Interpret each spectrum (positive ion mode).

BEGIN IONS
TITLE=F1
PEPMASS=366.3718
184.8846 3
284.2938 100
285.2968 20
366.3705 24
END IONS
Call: [M+H]+ of C24H47NO; a weak lead is N-cyclohexyloctadecanamide, CCCCCCCCCCCCCCCCCC(=O)NC1CCCCC1 or something close to it. Confidence 0.66. Observed at 8.8 min.
Ranked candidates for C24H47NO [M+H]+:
  N-cyclohexyloctadecanamide, CCCCCCCCCCCCCCCCCC(=O)NC1CCCCC1, p=0.66
  not listed, p=0.34
Assigned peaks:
  284.2938 C18H38NO+ (loss of C6H10)
  366.3705 C24H48NO+ precursor

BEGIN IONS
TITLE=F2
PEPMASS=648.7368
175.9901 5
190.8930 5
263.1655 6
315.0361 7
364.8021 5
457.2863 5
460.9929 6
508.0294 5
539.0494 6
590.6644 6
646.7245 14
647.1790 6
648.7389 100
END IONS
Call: Best ion formula, uncertain: C45H94N+. Observed at 9.0 min.

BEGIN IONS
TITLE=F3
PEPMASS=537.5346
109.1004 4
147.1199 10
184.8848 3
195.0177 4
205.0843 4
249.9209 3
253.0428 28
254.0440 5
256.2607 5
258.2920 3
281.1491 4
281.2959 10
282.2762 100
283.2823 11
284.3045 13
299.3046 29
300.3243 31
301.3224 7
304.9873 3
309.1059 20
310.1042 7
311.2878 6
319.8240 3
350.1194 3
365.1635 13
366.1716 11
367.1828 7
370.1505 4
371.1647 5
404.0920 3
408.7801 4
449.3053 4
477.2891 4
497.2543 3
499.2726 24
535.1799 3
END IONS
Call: Likely formula C34H68N2O2 ([M+H]+, ion C34H69N2O2+). Some main peaks are unassigned, so the spectrum may be mixed. Observed at 9.0 min.

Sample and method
Acquired on: maXis
Run type: blank
Method: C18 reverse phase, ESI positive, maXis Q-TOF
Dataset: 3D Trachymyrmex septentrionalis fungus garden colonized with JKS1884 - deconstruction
